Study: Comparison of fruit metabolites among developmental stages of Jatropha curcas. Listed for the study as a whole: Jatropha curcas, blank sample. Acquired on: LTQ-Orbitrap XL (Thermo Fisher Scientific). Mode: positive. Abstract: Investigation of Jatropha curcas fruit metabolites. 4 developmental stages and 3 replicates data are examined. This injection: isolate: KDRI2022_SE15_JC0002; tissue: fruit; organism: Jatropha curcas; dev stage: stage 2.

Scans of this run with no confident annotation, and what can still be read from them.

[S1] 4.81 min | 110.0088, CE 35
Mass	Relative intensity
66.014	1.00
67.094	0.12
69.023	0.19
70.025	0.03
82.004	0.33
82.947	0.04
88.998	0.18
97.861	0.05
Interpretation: Reads as inorganic or metal-containing ion. A better scan would help confirm this.

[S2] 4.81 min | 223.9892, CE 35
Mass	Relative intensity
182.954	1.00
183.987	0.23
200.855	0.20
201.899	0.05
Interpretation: Reads as inorganic or metal-containing ion.

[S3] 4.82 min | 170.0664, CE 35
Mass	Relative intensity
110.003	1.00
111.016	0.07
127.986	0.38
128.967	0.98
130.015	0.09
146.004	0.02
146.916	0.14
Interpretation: Reads as magnesium adduct ion (MgC7H11N2Na+). A better scan would help confirm this.

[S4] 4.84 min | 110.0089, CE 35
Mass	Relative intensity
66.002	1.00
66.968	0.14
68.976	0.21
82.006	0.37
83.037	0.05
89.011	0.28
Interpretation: Reads as inorganic or metal-containing ion. A better scan would help confirm this.

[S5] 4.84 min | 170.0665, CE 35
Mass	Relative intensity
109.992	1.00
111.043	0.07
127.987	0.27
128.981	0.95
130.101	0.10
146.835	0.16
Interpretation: Reads as magnesium adduct ion (MgC7H11N2Na+). A better scan would help confirm this.

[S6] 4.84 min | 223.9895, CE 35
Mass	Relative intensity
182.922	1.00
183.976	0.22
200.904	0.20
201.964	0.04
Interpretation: Reads as inorganic or metal-containing ion.

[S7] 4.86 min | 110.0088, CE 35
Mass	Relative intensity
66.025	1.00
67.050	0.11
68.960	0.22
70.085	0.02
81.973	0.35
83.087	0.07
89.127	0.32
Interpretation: Reads as inorganic or metal-containing ion. A better scan would help confirm this.

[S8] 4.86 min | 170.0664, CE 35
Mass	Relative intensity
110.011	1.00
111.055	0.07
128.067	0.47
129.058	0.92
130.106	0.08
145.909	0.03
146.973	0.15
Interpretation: Reads as magnesium adduct ion (MgC7H11N2Na+). A better scan would help confirm this.

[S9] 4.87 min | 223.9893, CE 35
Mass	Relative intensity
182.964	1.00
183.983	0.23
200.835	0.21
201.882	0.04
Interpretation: Reads as inorganic or metal-containing ion. A better scan would help confirm this.

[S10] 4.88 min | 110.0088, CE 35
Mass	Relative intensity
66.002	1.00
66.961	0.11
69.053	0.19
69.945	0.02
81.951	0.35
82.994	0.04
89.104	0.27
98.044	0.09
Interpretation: Reads as inorganic or metal-containing ion. A better scan would help confirm this.

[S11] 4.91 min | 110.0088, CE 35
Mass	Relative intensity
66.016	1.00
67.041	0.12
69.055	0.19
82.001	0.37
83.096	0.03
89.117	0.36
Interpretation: Reads as inorganic or metal-containing ion. A better scan would help confirm this.

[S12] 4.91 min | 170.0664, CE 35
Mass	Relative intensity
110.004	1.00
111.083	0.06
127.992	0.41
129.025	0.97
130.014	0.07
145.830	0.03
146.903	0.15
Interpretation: Reads as magnesium adduct ion (MgC7H11N2Na+). A better scan would help confirm this.

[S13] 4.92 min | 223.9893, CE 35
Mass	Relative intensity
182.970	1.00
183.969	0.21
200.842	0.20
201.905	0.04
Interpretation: Reads as inorganic or metal-containing ion. A better scan would help confirm this.

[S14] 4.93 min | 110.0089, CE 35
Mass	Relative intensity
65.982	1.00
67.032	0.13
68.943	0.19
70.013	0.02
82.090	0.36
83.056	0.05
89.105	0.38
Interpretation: Reads as inorganic or metal-containing ion. A better scan would help confirm this.

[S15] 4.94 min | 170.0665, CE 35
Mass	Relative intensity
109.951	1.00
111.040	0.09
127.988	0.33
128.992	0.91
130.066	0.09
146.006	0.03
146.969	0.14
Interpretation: Reads as magnesium adduct ion (MgC7H11N2Na+). A better scan would help confirm this.

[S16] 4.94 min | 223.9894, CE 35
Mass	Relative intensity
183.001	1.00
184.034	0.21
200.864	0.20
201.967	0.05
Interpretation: Reads as inorganic or metal-containing ion. A better scan would help confirm this.

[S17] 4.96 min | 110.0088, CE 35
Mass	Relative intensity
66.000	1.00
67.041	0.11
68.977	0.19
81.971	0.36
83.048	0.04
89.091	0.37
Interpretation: Reads as inorganic or metal-containing ion. A better scan would help confirm this.

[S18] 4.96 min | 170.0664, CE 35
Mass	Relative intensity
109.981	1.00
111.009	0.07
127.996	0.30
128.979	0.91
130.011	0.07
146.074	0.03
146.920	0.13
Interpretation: Reads as magnesium adduct ion (MgC7H11N2Na+). A better scan would help confirm this.

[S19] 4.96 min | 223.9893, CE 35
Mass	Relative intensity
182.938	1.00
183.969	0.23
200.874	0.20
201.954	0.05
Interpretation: Reads as inorganic or metal-containing ion.

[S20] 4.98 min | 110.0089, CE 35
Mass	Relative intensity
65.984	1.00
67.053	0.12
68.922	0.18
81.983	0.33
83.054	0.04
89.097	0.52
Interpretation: Reads as inorganic or metal-containing ion.

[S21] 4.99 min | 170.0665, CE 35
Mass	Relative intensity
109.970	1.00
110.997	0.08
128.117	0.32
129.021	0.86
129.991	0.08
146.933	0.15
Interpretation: Reads as magnesium adduct ion (MgC7H11N2Na+). A better scan would help confirm this.

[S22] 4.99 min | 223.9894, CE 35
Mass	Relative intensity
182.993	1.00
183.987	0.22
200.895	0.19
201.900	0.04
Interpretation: Reads as inorganic or metal-containing ion. A better scan would help confirm this.

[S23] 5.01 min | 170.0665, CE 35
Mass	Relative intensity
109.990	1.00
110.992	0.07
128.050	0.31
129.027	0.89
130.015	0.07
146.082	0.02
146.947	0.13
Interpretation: Reads as magnesium adduct ion (MgC7H11N2Na+). A better scan would help confirm this.

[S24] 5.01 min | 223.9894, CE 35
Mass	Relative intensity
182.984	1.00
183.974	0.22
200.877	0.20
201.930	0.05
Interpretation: Reads as inorganic or metal-containing ion. A better scan would help confirm this.

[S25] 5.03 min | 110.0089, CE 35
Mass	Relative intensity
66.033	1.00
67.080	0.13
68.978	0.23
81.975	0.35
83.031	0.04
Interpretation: Reads as inorganic or metal-containing ion. A better scan would help confirm this.

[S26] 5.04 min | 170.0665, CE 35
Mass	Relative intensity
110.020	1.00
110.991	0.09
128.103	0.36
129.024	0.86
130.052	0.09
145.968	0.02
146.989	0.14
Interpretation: Reads as magnesium adduct ion (MgC4H10N4O2+).

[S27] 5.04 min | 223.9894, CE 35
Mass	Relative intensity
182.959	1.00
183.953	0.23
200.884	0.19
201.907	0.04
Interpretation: Reads as inorganic or metal-containing ion.

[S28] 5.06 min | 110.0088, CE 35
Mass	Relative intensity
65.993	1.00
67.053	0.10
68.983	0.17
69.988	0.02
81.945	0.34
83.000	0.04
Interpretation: Reads as inorganic or metal-containing ion. A better scan would help confirm this.

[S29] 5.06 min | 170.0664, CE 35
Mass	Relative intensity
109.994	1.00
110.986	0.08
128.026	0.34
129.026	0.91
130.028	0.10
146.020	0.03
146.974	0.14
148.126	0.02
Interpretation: Reads as magnesium adduct ion (MgC7H11N2Na+). A better scan would help confirm this.

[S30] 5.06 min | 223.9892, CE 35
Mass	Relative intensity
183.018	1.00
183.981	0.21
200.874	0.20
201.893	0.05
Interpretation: Reads as inorganic or metal-containing ion. A better scan would help confirm this.

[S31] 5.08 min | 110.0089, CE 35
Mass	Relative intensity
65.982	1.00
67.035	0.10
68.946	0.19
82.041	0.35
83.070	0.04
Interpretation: Reads as inorganic or metal-containing ion.

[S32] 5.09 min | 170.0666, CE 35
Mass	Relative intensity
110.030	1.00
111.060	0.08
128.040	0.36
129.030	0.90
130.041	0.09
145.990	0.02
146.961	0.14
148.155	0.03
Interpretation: Reads as magnesium adduct ion (MgC7H11N2Na+). A better scan would help confirm this.

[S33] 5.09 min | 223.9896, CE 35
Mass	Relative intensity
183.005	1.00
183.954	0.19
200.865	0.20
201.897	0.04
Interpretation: Reads as inorganic or metal-containing ion. A better scan would help confirm this.

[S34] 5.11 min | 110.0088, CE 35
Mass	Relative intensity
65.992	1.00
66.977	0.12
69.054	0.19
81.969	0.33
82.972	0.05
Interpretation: Reads as inorganic or metal-containing ion. A better scan would help confirm this.
